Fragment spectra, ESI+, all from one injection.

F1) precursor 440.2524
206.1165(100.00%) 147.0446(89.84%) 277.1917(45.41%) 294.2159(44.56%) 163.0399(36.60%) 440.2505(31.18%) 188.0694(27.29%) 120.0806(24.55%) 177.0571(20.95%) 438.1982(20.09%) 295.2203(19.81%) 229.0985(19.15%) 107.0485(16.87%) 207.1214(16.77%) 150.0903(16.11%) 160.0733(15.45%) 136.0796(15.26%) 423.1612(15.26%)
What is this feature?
Likely formula C25H33N3O4 ([M+H]+, ion C25H34N3O4+). (p = 0.77). Retention time: 3.8 min.
Annotated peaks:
107.0485 C7H7O+
120.0806 C8H10N+
147.0446 C9H7O2+
150.0903 C9H12NO+
177.0571 C13H7N+•
188.0694 C11H10NO2+
206.1165 C12H16NO2+
277.1917 C16H25N2O2+
294.2159 C16H28N3O2+
440.2505 C25H34N3O4+ precursor
Chance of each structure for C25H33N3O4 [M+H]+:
O=C(C=Cc1ccc(O)cc1)NCCCCNCCCNC(=O)CCc1ccc(O)cc1 (in silico) 0.16
O=C(C=Cc1ccc(O)cc1)NCCCNCCCCNC(=O)CCc1ccc(O)cc1 (in silico) 0.03
something else 0.81

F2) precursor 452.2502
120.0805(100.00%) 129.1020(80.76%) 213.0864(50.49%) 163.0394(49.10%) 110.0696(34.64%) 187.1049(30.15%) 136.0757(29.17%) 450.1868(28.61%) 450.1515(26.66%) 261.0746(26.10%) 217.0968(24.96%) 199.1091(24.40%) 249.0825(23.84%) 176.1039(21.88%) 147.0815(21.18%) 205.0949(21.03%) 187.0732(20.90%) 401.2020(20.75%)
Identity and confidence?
Low-mass fragments fit 136.0757 C8H10NO+, 120.0805 C8H10N+. Possible markers: 136.0757 (tyrosine immonium), 120.0805 (phenylalanine immonium). Formula: undetermined. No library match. Retention time: 3.9 min.

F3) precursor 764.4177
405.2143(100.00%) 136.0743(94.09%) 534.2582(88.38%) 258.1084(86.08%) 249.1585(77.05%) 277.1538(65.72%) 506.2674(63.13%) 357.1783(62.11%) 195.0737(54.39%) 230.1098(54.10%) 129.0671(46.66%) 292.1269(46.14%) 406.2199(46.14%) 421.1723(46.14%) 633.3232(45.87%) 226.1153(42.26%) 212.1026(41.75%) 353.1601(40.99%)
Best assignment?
Ion formula probably C36H58N7O11+. (p = 0.55). Retention time: 4.0 min.
Annotated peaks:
212.1026 C9H14N3O3+
249.1585 C14H21N2O2+
277.1538 C15H21N2O3+
506.2674 C22H40N3O10+
534.2582 C27H38N2O9+•

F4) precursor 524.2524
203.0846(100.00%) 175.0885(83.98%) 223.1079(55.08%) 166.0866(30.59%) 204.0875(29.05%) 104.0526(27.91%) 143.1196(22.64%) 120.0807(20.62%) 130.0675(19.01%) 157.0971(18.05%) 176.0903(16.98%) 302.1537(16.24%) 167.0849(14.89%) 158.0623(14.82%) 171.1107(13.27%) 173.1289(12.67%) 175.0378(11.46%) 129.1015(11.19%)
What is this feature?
Low-mass fragments fit 166.0866 C9H12NO2+, 120.0807 C8H10N+. Possible markers: 120.0807 (phenylalanine immonium). Formula: undetermined. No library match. Retention time: 4.1 min.

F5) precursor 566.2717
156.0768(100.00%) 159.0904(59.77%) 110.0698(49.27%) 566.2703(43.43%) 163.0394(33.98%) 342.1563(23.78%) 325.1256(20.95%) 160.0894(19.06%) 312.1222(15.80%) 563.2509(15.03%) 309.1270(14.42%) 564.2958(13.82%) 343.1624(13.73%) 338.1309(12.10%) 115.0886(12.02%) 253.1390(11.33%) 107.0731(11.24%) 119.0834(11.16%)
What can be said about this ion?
Ion formula probably C28H36N7O6+. (p = 0.56). Retention time: 4.1 min.
Annotated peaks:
107.0731 C7H9N+•
156.0768 C6H10N3O2+
159.0904 C10H11N2+
163.0394 C9H7O3+
309.1270 C23H17O+
325.1256 C12H17N6O5+
566.2703 C28H36N7O6+ precursor

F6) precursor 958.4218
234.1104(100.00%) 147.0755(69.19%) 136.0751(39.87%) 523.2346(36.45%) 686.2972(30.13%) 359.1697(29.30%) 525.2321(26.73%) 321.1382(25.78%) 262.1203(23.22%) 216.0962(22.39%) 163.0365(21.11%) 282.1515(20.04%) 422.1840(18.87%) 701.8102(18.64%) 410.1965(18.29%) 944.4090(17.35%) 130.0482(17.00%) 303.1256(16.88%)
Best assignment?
Low-mass fragments fit 147.0755 C5H11N2O3+. Formula: undetermined. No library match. Retention time: 4.2 min.

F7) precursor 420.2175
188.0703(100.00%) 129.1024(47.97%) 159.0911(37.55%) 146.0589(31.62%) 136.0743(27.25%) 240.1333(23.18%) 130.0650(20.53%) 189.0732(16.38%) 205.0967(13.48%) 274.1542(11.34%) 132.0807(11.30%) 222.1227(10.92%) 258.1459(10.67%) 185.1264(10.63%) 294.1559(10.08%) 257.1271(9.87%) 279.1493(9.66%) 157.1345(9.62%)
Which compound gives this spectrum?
Low-mass fragments fit 159.0911 C10H11N2+, 132.0807 C9H10N+, 130.0650 C9H8N+, 129.1024 C6H13N2O+. Possible markers: 159.0911 (tryptophan immonium), 130.0650 (indole methylene). Formula: undetermined. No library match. Retention time: 4.2 min.

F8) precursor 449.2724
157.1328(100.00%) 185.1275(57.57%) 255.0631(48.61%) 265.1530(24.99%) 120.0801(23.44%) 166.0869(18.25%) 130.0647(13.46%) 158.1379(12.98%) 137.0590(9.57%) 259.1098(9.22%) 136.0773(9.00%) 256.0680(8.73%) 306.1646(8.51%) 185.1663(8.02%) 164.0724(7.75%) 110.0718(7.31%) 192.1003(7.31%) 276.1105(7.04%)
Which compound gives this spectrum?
Low-mass fragments fit 130.0647 C9H8N+, 120.0801 C8H10N+. Possible markers: 120.0801 (phenylalanine immonium). Formula: undetermined. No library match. Retention time: 4.5 min.

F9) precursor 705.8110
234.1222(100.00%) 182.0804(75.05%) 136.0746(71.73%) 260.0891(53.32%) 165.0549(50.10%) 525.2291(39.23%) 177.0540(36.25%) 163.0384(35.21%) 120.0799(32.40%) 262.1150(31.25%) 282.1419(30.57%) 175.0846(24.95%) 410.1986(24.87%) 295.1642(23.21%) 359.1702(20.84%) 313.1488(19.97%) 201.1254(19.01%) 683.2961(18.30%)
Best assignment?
Low-mass fragments fit 120.0799 C8H10N+. Possible markers: 120.0799 (phenylalanine immonium). Formula: undetermined. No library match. Retention time: 4.5 min.

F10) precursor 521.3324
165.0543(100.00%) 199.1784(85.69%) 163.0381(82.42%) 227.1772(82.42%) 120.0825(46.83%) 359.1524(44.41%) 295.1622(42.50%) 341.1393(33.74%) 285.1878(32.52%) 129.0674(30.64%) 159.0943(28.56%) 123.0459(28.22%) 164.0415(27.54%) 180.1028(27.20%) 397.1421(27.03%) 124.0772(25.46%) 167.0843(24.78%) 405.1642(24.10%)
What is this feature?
Ion formula probably C27H45N4O6+. This scan alone may not settle the call. Retention time: 4.6 min.

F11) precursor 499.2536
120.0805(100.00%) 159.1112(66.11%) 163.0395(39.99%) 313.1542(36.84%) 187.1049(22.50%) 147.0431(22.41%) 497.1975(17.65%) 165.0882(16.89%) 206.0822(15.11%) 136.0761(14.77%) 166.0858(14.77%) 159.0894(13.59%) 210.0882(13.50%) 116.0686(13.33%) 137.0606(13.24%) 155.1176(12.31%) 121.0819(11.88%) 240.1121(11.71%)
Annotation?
Ion formula probably C26H35N4O6+. (p = 0.53). Retention time: 4.7 min.
Annotated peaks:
120.0805 C8H10N+
136.0761 C8H10NO+
147.0431 C9H7O2+
155.1176 C8H15N2O+
163.0395 C9H7O3+
165.0882 C8H11N3O+•
166.0858 C9H12NO2+
206.0822 C14H10N2+•
240.1121 C14H14N3O+
313.1542 C18H21N2O3+

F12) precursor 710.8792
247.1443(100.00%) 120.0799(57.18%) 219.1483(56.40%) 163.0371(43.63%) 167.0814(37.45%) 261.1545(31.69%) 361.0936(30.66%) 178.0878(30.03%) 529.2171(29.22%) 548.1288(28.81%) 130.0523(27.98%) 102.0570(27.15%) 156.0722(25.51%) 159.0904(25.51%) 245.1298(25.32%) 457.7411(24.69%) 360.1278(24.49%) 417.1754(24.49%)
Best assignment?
Low-mass fragments fit 159.0904 C10H11N2+, 120.0799 C8H10N+. Possible markers: 159.0904 (tryptophan immonium), 120.0799 (phenylalanine immonium). Formula: undetermined. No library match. Retention time: 4.7 min.

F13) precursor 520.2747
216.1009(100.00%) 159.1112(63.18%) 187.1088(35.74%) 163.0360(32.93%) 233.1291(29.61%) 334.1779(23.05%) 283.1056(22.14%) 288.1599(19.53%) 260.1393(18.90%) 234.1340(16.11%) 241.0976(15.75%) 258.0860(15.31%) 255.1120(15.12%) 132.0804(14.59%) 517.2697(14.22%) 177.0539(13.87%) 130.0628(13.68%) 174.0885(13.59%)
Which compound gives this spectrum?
Low-mass fragments fit 132.0804 C9H10N+. Formula: undetermined. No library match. Retention time: 4.9 min.

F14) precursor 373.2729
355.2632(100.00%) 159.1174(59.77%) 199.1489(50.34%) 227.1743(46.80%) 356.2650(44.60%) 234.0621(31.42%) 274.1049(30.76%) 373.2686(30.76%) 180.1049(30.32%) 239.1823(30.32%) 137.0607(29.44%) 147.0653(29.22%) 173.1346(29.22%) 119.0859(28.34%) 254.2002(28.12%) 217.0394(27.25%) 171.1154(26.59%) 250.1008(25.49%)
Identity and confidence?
Ion formula C24H37O3+; adduct and structure open. Some main peaks are unassigned, so the spectrum may be mixed. Retention time: 5.1 min.

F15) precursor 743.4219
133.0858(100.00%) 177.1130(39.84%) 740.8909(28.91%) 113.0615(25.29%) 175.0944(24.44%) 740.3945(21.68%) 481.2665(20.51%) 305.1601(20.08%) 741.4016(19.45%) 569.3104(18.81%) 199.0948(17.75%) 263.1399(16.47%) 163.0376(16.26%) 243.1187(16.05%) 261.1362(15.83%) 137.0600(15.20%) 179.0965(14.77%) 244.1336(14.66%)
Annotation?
Low-mass fragments fit 137.0600 C8H9O2+, 133.0858 C6H13O3+. Possible markers: 133.0858 (polyethylene glycol unit). Formula: undetermined. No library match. Retention time: 5.1 min.

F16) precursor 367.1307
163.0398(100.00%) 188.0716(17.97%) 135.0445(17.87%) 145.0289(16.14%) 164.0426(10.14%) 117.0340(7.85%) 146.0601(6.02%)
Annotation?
Likely N-Caffeoyltryptophan, O=C(C=Cc1ccc(O)c(O)c1)NC(Cc1c[nH]c2ccccc12)C(=O)O (C20H18N2O5, [M+H]+). Retention time: 5.2 min.

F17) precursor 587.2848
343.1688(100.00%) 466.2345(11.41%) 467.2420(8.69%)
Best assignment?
Likely formula C33H38N4O6 ([M+H]+, ion C33H39N4O6+). Likely class: Tetrapyrroles and derivatives. (p = 0.79). Retention time: 5.4 min.
Annotated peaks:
343.1688 C24H23O2+
Chance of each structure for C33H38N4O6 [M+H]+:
C=CC1=C(C)C(Cc2[nH]c(C=C3N=C(CC4NC(=O)C(C)=C4C=C)C(C)=C3CCC(=O)O)c(CCC(=O)O)c2C)NC1=O (in silico) 0.12
something else 0.88

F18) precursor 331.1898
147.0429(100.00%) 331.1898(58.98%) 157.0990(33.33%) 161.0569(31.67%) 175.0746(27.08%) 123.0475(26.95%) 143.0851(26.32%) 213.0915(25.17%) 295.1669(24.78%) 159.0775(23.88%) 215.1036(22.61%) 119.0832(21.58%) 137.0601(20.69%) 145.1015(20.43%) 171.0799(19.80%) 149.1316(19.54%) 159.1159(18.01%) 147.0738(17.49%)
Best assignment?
Likely formula C20H26O4 ([M+H]+, ion C20H27O4+). (p = 0.82). Retention time: 5.4 min.
Annotated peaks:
137.0601 C8H9O2+
143.0851 C11H11+
145.1015 C11H13+
147.0429 C9H7O2+
149.1316 C11H17+
159.1159 C12H15+
171.0799 C12H11O+
175.0746 C11H11O2+
213.0915 C14H13O2+
295.1669 C20H23O2+
331.1898 C20H27O4+ precursor

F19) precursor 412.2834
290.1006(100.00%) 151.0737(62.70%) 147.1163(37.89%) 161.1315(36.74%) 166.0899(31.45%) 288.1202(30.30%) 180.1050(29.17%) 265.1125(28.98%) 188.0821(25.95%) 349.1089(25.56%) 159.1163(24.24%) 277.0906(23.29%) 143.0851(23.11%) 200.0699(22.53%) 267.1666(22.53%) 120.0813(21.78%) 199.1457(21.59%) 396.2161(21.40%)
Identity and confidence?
Ion formula C26H38NO3+; adduct and structure open. This scan alone may not settle the call. Some main peaks are unassigned, so the spectrum may be mixed. Retention time: 5.6 min.

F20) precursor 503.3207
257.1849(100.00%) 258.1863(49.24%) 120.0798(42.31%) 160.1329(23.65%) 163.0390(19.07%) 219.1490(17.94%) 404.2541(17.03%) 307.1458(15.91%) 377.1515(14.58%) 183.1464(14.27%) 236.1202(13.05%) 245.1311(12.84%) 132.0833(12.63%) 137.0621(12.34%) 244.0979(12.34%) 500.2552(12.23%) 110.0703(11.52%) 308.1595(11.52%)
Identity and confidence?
Low-mass fragments fit 120.0798 C8H10N+, 110.0703 C5H8N3+. Possible markers: 120.0798 (phenylalanine immonium). Formula: undetermined. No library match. Retention time: 5.7 min.

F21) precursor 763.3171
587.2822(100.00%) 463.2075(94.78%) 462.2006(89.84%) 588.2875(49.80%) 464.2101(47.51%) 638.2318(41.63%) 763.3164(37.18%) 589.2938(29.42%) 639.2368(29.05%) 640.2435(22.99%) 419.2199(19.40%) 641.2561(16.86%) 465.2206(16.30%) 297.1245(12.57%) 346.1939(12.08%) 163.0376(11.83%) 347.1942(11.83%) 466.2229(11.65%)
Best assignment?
Neutral losses: C6H8O6 to 587.2822. Formula: undetermined. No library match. Retention time: 5.7 min.

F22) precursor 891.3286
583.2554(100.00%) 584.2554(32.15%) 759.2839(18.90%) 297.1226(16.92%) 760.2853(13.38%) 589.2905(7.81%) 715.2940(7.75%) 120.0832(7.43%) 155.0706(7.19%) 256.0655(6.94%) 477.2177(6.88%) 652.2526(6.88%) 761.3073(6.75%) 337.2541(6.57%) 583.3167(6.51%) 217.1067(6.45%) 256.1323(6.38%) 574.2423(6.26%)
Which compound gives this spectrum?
Neutral losses: C5H8O4 to 759.2839. Low-mass fragments fit 155.0706 C8H11O3+. Formula: undetermined. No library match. Retention time: 6.1 min.

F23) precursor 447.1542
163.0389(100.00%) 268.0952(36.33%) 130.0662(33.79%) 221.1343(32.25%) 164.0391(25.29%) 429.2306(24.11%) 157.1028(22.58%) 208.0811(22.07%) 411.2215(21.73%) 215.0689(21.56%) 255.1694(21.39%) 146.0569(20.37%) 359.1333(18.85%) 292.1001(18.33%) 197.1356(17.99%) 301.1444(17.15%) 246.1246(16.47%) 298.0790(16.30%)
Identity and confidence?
Ion formula probably C25H23N2O6+. Retention time: 6.2 min.

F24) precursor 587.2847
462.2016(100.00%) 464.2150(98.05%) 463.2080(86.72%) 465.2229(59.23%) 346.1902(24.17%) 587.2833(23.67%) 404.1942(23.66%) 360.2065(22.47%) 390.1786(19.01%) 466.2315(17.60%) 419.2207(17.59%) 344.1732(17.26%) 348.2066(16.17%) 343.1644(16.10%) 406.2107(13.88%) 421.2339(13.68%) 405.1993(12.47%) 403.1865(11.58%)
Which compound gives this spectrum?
Likely formula C33H38N4O6 ([M+H]+, ion C33H39N4O6+). Likely class: Tetrapyrroles and derivatives. (p = 0.89). Retention time: 6.2 min.
Annotated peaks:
343.1644 C19H23N2O4+
344.1732 C22H22N3O+
346.1902 C22H24N3O+
348.2066 C22H26N3O+
360.2065 C23H26N3O+
390.1786 C23H24N3O3+
403.1865 C21H27N2O6+
404.1942 C24H26N3O3+
405.1993 C21H29N2O6+
406.2107 C24H28N3O3+
462.2016 C26H28N3O5+
463.2080 C28H31O6+
464.2150 C26H30N3O5+
465.2229 C28H33O6+
466.2315 C26H32N3O5+
587.2833 C33H39N4O6+ precursor
Chance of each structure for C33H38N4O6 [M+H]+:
C=CC1=C(C)C(=O)NC1=CC1=NC(=Cc2[nH]c(CC3NC(=O)C(CC)=C3C)c(C)c2CCC(=O)O)C(CCC(=O)O)=C1C (in silico) 0.12
something else 0.88

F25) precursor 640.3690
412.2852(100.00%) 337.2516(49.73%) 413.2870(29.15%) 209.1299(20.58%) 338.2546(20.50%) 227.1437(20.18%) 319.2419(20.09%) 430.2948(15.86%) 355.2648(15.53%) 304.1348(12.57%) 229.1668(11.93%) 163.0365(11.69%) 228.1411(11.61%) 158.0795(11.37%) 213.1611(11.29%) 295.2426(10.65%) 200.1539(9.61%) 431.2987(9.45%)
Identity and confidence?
Formula: undetermined. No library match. Retention time: 6.3 min.

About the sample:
Organisms in the study include: Homo sapiens, Rattus norvegicus
MS platform: maXis
Preparation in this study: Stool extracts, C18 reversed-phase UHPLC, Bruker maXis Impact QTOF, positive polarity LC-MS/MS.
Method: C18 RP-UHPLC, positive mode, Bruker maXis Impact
Material: stool
Title: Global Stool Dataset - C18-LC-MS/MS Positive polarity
